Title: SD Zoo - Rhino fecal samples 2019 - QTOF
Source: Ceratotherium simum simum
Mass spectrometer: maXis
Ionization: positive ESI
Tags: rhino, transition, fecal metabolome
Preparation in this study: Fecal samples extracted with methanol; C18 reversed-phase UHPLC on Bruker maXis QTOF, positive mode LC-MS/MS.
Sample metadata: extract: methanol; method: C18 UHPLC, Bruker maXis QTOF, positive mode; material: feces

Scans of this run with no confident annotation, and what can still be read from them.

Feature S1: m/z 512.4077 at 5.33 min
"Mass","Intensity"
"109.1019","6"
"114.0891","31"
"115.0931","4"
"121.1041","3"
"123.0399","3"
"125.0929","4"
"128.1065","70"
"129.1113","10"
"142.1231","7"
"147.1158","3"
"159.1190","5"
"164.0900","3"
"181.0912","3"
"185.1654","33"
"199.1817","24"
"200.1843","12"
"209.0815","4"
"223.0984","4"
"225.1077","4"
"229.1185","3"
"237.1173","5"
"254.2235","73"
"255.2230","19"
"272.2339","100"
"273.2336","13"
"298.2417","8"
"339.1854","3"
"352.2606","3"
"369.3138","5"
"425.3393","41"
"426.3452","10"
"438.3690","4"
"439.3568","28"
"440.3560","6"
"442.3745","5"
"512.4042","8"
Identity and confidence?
Likely formula C28H53N3O5 ([M+H]+, ion C28H54N3O5+). Class: Fatty Acyls.
Peak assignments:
109.1019: C8H13+
128.1065: C7H14NO+
142.1231: C8H16NO+
185.1654: C10H21N2O+
199.1817: C11H23N2O+
254.2235: C14H28N3O+
272.2339: C14H30N3O2+
273.2336: C18H29N2+
425.3393: C24H45N2O4+ loss of C4H9NO
512.4042: precursor

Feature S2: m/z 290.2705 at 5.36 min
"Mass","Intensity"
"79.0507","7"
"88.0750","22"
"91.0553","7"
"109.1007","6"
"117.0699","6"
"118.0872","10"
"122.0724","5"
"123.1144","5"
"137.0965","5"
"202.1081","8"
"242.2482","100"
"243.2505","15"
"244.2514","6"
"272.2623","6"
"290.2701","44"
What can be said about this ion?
Best ion formula, uncertain: C16H36NO3+.
Ranked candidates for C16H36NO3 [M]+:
dodecyl-hydroxy-bis(2-hydroxyethyl)azanium, CCCCCCCCCCCC[N+](O)(CCO)CCO: 43%
none of these: 57%
Peak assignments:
88.0750: C4H10NO+
91.0553: C7H7+
109.1007: C8H13+
118.0872: C5H12NO2+
137.0965: C9H13O+
242.2482: C15H32NO+ loss of CH4O2
290.2701: precursor

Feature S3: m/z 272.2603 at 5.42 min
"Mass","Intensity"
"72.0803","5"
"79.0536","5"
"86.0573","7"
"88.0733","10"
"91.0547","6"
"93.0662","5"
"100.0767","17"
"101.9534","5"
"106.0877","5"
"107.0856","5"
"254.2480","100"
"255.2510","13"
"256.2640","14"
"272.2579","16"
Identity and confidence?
Likely formula C16H33NO2 ([M+H]+, ion C16H34NO2+).
Ranked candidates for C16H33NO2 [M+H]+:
CCCCCCCCCCCCN1CCOC(O)C1 (in silico): 11%
none of these: 89%
Peak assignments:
72.0803: C4H10N+
79.0536: C6H7+
91.0547: C7H7+
100.0767: C5H10NO+
107.0856: C8H11+
254.2480: C16H32NO+ loss of H2O
272.2579: precursor

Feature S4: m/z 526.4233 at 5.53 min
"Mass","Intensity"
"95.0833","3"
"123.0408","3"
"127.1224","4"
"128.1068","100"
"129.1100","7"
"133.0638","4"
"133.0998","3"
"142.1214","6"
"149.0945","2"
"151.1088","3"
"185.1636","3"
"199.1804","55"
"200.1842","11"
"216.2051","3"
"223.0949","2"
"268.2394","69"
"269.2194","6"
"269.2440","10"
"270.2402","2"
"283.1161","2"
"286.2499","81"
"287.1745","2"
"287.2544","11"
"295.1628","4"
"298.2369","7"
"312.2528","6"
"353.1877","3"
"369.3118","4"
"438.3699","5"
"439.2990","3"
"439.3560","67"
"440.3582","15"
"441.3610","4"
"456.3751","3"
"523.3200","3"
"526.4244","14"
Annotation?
Likely formula C29H55N3O5 ([M+H]+, ion C29H56N3O5+). Class: Fatty Acyls.
Peak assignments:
127.1224: C7H15N2+
128.1068: C7H14NO+
142.1214: C8H16NO+
199.1804: C11H23N2O+
268.2394: C15H30N3O+
286.2499: C15H32N3O2+
298.2369: C17H32NO3+
312.2528: C18H34NO3+
369.3118: C21H41N2O3+
438.3699: C25H48N3O3+ loss of C4H8O2
526.4244: precursor

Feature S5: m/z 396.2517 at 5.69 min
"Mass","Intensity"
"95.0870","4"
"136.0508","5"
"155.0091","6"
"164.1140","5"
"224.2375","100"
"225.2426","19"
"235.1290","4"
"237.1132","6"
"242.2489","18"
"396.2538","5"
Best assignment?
Best ion formula, uncertain: C18H39NO6P+.
Peak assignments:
224.2375: C15H30N+
242.2489: C15H32NO+
396.2538: precursor

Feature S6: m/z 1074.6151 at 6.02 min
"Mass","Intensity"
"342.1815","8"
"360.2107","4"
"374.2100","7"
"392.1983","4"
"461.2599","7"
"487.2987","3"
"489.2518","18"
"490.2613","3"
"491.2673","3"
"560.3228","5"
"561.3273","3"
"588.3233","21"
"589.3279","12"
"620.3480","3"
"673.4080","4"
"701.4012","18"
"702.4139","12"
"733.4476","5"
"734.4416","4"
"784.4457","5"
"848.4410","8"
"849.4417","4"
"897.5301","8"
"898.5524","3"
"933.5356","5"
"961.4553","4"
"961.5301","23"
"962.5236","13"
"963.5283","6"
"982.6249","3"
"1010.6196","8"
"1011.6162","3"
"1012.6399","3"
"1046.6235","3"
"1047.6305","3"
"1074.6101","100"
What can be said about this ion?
[M+H]+ of C56H83N9O10S; a weak lead is CCC(C)C1N=C(O)C(CC(C)C)N=C(O)C(CC[S+](C)[O-])N=C(O)C(C(C)CC)N=C(O)C(C(C)C)N=C(O)C(Cc2ccccc2)N=C(O)C(Cc2ccccc2)N=C(O)C2CCCN2C(=O)C2CCCN2C1=O or something close to it. A better scan would help confirm this.
Ranked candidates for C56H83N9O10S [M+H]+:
CCC(C)C1N=C(O)C(CC(C)C)N=C(O)C(CC[S+](C)[O-])N=C(O)C(C(C)CC)N=C(O)C(C(C)C)N=C(O)C(Cc2ccccc2)N=C(O)C(Cc2ccccc2)N=C(O)C2CCCN2C(=O)C2CCCN2C1=O: 35%
Cyclolinopeptide C, CCC(C)C1NC(=O)C(CC[S+](C)[O-])NC(=O)C(C(C)CC)NC(=O)C(C(C)C)NC(=O)C(Cc2ccccc2)NC(=O)C(Cc2ccccc2)NC(=O)C2CCCN2C(=O)C2CCCN2C(=O)C(C(C)CC)NC1=O: 11%
none of these: 54%

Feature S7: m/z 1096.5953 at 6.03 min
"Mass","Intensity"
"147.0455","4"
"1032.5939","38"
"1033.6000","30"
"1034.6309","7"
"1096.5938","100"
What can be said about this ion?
The ion is C56H83N9NaO10S+. This ion alone may not settle the call.

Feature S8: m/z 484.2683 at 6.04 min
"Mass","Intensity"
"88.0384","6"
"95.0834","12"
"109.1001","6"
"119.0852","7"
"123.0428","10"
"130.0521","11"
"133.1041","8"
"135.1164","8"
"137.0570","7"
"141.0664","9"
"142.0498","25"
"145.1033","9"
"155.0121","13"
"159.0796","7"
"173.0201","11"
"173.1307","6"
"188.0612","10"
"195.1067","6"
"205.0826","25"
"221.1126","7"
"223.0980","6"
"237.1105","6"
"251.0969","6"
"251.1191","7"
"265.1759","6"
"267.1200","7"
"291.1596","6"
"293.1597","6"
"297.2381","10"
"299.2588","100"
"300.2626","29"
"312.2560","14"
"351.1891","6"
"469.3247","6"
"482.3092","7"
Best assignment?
Probably LPS 15:0, C21H42NO9P, as [M+H]+.
Peak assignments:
88.0384: C3H6NO2+
109.1001: C8H13+
119.0852: C9H11+
135.1164: C10H15+
141.0664: C4H14O3P+
142.0498: C6H8NO3+
159.0796: C11H11O+
173.0201: C3H10O6P+
223.0980: C12H15O4+
237.1105: C13H17O4+
299.2588: C18H35O3+
312.2560: C18H34NO3+

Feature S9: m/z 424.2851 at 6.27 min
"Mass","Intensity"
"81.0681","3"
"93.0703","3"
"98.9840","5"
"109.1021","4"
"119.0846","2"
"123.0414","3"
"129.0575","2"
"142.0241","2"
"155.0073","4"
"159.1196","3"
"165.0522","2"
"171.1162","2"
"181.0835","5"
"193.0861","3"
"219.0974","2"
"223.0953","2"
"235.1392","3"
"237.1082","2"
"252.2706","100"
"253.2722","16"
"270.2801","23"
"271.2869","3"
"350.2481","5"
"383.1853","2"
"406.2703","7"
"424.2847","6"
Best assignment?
Probably LPE O-15:1, C20H42NO6P, as [M+H]+.
Peak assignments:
98.9840: H4O4P+
252.2706: C17H34N+
270.2801: C17H36NO+
350.2481: C17H37NO4P+ loss of C3H6O2
406.2703: C20H41NO5P+ loss of H2O
424.2847: precursor

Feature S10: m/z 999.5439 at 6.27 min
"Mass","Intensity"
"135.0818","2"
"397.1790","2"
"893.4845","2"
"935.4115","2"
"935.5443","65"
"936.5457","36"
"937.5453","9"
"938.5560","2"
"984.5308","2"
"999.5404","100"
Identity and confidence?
Likely formula C51H76N8O9S ([M+Na]+, ion C51H76N8NaO9S+).
Ranked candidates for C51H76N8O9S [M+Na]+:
CCC(C)C1N=C(O)C(Cc2ccccc2)N=C(O)C(CC(C)C)N=C(O)C2CCCN2C(=O)C(Cc2ccccc2)N=C(O)C(C(C)C)N=C(O)C(CC(C)C)N=C(O)C(CC[S+](C)[O-])N=C1O: 43%
Cyclolinopeptide E, CCC(C)C1NC(=O)C(Cc2ccccc2)NC(=O)C(C(C)CC)NC(=O)C2CCCN2C(=O)C(Cc2ccccc2)NC(=O)C(C(C)C)NC(=O)C(C(C)CC)NC(=O)C(CC[S+](C)[O-])NC1=O: 10%
none of these: 47%

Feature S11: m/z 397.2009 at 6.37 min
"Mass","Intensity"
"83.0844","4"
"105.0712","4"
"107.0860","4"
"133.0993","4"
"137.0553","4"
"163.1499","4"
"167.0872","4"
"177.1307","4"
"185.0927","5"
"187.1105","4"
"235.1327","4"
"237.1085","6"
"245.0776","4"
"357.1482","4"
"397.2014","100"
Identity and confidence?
Best ion formula, uncertain: C22H30NaO5+. A better scan would help confirm this.
Peak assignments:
83.0844: C6H11+
105.0712: C8H9+
107.0860: C8H11+
185.0927: C11H14NaO+
235.1327: C14H19O3+
237.1085: C11H18NaO4+
245.0776: C12H14NaO4+
397.2014: precursor

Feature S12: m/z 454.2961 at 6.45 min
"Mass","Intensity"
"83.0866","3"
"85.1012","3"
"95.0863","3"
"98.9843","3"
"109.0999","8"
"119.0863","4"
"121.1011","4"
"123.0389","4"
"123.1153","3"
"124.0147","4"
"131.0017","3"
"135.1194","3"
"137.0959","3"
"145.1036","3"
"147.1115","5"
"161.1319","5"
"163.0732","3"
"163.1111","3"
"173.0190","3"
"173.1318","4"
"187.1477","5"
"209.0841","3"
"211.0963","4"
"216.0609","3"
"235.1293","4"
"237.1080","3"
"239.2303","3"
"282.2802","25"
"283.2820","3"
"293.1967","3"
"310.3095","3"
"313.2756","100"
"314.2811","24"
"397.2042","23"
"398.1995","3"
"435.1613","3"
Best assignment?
Probably LPE 16:0, C21H44NO7P, as [M+H]+.
Peak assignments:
119.0863: C9H11+
121.1011: C9H13+
124.0147: C2H7NO3P+
161.1319: C12H17+
173.1318: C13H17+
187.1477: C14H19+
282.2802: C18H36NO+
313.2756: C19H37O3+

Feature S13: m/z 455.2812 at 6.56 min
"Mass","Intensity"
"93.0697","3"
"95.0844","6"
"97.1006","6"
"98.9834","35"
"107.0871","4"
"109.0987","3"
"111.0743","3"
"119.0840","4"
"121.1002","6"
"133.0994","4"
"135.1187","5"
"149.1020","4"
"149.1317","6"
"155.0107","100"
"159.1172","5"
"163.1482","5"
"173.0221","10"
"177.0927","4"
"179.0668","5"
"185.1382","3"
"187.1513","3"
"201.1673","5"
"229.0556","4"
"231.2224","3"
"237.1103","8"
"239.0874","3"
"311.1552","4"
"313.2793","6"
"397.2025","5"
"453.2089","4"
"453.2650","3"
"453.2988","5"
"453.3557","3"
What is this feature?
Best ion formula, uncertain: C21H44O8P+. A better scan would help confirm this.
Peak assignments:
95.0844: C7H11+
97.1006: C7H13+
98.9834: H4O4P+
121.1002: C9H13+
149.1317: C11H17+
155.0107: C3H8O5P+
159.1172: C12H15+
163.1482: C12H19+

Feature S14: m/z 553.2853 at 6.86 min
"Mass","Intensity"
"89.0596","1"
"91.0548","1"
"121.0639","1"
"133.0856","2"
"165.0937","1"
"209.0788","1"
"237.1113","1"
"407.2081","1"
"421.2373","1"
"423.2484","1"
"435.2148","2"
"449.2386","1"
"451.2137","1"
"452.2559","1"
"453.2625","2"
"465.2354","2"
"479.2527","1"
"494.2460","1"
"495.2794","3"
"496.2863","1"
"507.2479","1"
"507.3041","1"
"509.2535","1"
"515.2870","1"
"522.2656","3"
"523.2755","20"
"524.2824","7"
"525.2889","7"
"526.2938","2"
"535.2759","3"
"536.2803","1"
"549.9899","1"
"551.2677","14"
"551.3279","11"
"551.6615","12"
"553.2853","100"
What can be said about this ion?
Losses from the precursor: H2O to 535.2759, CO to 525.2889, CH2O to 523.2755. Low-mass fragments fit 89.0596 C4H9O2+.

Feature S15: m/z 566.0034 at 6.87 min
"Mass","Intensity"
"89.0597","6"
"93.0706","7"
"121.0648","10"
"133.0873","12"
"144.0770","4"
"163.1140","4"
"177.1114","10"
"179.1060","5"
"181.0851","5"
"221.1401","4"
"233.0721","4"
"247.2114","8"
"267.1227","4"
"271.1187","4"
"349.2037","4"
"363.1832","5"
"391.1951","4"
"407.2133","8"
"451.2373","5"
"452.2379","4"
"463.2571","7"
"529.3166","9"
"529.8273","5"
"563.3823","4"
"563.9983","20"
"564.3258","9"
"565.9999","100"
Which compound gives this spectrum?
Low-mass fragments fit 93.0706 C7H9+, 89.0597 C4H9O2+.
